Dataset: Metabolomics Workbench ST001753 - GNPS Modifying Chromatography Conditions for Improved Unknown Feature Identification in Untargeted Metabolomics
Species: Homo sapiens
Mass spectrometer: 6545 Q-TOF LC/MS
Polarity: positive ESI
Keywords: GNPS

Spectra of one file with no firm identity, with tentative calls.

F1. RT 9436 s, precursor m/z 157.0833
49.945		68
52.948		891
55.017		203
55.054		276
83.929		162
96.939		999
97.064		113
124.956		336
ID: Reads as inorganic or metal-containing ion.

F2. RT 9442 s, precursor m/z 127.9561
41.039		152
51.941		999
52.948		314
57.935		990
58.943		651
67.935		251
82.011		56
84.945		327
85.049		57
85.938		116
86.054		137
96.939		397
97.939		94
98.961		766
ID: Reads as inorganic or metal-containing ion.

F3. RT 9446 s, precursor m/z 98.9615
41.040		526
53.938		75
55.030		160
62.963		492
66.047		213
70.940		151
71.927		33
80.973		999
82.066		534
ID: Reads as inorganic or metal-containing ion.

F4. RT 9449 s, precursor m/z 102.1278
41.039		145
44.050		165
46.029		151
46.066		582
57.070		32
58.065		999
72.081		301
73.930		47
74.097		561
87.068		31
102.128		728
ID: [M+H]+ of C6H15N, probably Triethylamine, CCN(CC)CC.
Ranked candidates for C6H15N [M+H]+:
- Triethylamine, CCN(CC)CC, p=0.80
- none of these, p=0.20
Annotated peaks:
- 41.039: C3H5+ loss of C3H11N
- 44.050: C2H6N+ loss of C4H10
- 46.066: C2H8N+ loss of C4H8
- 58.065: C3H8N+ loss of C3H8
- 72.081: C4H10N+ loss of C2H6
- 74.097: C4H12N+ loss of C2H4
- 102.128: C6H16N+ (precursor)

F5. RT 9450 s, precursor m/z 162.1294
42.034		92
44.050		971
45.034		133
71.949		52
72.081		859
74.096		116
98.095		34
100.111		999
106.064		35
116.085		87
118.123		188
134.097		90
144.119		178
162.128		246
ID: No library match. No confident formula. Losses from the precursor: H2O to 144.119. Small ions: 134.097 C9H12N+, 100.111 C6H14N+, 74.096 C4H12N+, 72.081 C4H10N+, 44.050 C2H6N+, 42.034 C2H4N+.

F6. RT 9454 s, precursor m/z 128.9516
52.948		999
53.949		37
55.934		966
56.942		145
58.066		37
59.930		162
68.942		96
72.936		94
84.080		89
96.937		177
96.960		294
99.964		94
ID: Reads as inorganic or metal-containing ion.

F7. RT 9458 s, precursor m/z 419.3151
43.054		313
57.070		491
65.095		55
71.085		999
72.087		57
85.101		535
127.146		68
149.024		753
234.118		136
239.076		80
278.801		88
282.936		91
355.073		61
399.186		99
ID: [M+H]+ of C26H42O4; a weak lead is Diisononyl phthalate, CC(C)CCCCCCOC(=O)c1ccccc1C(=O)OCCCCCCC(C)C or something close to it. Class: Benzene and substituted derivatives.
Ranked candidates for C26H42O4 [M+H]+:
- Diisononyl phthalate, CC(C)CCCCCCOC(=O)c1ccccc1C(=O)OCCCCCCC(C)C, p=0.68
- Bis(3,5,5-trimethylhexyl) phthalate, CC(CCOC(=O)c1ccccc1C(=O)OCCC(C)CC(C)(C)C)CC(C)(C)C, p=0.08
- none of these, p=0.24
Annotated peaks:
- 43.054: C3H7+
- 57.070: C4H9+
- 71.085: C5H11+
- 85.101: C6H13+
- 149.024: C8H5O3+

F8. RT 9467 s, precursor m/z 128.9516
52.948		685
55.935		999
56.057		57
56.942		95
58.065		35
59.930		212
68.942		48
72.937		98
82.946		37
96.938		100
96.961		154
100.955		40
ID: Reads as inorganic or metal-containing ion.

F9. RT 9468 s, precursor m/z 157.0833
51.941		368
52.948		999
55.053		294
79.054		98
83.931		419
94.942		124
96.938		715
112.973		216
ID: Reads as inorganic or metal-containing ion.

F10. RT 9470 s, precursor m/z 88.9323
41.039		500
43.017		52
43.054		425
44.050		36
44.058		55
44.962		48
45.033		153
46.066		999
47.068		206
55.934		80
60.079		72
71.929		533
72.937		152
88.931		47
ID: Reads as iron adduct ion (FeHO2+).

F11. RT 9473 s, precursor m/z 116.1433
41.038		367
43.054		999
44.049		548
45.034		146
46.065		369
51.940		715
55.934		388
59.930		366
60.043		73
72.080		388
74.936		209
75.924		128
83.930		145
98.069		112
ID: C7H18N+; most likely C7H17N as [M+H]+. No structure assigned. Class: Organonitrogen compounds.
Ranked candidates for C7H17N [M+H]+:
- N,N-dimethylpentan-1-amine, CCCCCN(C)C, p=0.10
- none of these, p=0.90
Annotated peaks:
- 41.038: C3H5+ loss of C4H13N
- 43.054: C3H7+ loss of C4H11N
- 44.049: C2H6N+ loss of C5H12
- 46.065: C2H8N+ loss of C5H10
- 72.080: C4H10N+ loss of C3H8

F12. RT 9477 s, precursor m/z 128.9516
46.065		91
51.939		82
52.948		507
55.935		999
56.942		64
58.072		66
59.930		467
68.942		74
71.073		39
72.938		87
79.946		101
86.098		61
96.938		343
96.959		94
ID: Reads as inorganic or metal-containing ion.

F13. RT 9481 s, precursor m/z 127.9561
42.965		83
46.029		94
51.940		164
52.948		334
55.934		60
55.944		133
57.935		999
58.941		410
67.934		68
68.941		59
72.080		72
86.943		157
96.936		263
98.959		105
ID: Reads as inorganic or metal-containing ion.

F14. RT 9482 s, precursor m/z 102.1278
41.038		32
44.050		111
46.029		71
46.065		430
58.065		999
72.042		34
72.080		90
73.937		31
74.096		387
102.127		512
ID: [M+H]+ of C6H15N, probably Triethylamine, CCN(CC)CC. Class: Organonitrogen compounds.
Ranked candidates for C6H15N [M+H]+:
- Triethylamine, CCN(CC)CC, p=0.80
- none of these, p=0.20
Annotated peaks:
- 44.050: C2H6N+ loss of C4H10
- 46.065: C2H8N+ loss of C4H8
- 58.065: C3H8N+ loss of C3H8
- 72.080: C4H10N+ loss of C2H6
- 74.096: C4H12N+ loss of C2H4
- 102.127: C6H16N+ (precursor)

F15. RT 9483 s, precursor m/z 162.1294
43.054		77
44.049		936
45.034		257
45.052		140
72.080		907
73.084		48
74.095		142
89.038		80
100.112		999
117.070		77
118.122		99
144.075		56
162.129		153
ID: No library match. No confident formula. Small ions: 117.070 C9H9+, 89.038 C7H5+, 74.095 C4H12N+, 72.080 C4H10N+, 44.049 C2H6N+, 43.054 C3H7+.

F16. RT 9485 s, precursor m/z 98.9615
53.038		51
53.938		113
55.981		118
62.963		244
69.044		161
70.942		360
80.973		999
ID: Reads as inorganic or metal-containing ion.

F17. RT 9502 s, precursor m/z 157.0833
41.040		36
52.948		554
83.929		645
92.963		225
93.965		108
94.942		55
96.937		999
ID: Reads as inorganic or metal-containing ion.

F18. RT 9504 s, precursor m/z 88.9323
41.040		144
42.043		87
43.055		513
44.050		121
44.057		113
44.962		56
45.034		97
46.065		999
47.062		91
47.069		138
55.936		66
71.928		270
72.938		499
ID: Reads as iron adduct ion (FeHO2+).

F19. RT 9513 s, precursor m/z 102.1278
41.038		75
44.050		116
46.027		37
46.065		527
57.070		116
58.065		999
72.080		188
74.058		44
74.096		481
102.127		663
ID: [M+H]+ of C6H15N, probably Triethylamine, CCN(CC)CC.
Ranked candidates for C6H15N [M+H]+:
- Triethylamine, CCN(CC)CC, p=0.80
- none of these, p=0.20
Annotated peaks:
- 41.038: C3H5+ loss of C3H11N
- 44.050: C2H6N+ loss of C4H10
- 46.065: C2H8N+ loss of C4H8
- 57.070: C4H9+ loss of C2H7N
- 58.065: C3H8N+ loss of C3H8
- 72.080: C4H10N+ loss of C2H6
- 74.096: C4H12N+ loss of C2H4
- 102.127: C6H16N+ (precursor)

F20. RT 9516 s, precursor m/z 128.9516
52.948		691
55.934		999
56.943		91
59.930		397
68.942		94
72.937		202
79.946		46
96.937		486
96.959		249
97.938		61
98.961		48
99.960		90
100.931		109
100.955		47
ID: Reads as inorganic or metal-containing ion.

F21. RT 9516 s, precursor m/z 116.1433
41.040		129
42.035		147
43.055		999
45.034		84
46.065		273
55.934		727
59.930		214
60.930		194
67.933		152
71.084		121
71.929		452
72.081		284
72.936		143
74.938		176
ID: C7H18N+; most likely C7H17N as [M+H]+. No structure assigned.

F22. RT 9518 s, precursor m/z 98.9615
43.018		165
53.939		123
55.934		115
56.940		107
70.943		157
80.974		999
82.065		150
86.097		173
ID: Reads as inorganic or metal-containing ion.

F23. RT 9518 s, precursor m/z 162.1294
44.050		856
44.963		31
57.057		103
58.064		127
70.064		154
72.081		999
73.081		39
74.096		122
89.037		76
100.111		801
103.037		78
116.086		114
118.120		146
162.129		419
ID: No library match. No confident formula. Small ions: 100.111 C6H14N+, 74.096 C4H12N+, 72.081 C4H10N+, 58.064 C3H8N+, 44.050 C2H6N+.

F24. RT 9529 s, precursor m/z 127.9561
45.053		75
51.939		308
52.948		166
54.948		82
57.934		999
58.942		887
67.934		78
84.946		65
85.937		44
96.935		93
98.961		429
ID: Reads as inorganic or metal-containing ion.

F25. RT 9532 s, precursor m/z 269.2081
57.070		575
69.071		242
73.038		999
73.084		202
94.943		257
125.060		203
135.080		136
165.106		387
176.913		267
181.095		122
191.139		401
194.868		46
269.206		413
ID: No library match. No confident formula. Small ions: 57.070 C4H9+.

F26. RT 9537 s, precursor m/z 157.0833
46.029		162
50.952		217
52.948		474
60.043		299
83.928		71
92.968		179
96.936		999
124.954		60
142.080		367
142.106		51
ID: Reads as inorganic or metal-containing ion. A better scan would help confirm this.

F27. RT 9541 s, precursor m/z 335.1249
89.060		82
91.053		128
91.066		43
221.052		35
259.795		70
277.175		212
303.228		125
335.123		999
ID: Tentative composition C19H20NaO4+.

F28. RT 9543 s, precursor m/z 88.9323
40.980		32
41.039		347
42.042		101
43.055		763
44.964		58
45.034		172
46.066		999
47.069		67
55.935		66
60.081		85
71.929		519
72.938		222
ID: Reads as iron adduct ion (FeHO2+).

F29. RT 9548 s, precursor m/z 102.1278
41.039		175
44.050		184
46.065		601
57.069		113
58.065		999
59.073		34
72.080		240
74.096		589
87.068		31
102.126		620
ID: [M+H]+ of C6H15N, probably Triethylamine, CCN(CC)CC. Class: Organonitrogen compounds.
Ranked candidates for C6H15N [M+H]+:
- Triethylamine, CCN(CC)CC, p=0.80
- none of these, p=0.20
Annotated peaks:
- 41.039: C3H5+ loss of C3H11N
- 44.050: C2H6N+ loss of C4H10
- 46.065: C2H8N+ loss of C4H8
- 57.069: C4H9+ loss of C2H7N
- 58.065: C3H8N+ loss of C3H8
- 72.080: C4H10N+ loss of C2H6
- 74.096: C4H12N+ loss of C2H4
- 102.126: C6H16N+ (precursor)
